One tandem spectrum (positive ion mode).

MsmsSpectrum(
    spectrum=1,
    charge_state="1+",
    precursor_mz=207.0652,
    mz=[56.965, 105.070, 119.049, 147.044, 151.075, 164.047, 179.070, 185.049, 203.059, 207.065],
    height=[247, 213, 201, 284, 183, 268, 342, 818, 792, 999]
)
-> Tentative composition C11H11O4+. RT 4.5 min.

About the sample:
Mass spectrometer: Q Exactive
Method: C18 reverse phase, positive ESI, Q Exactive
Run type: pooled QC
Data set: SD Zoo - Rhino fecal samples 2019
Keywords: Rhino, fecal
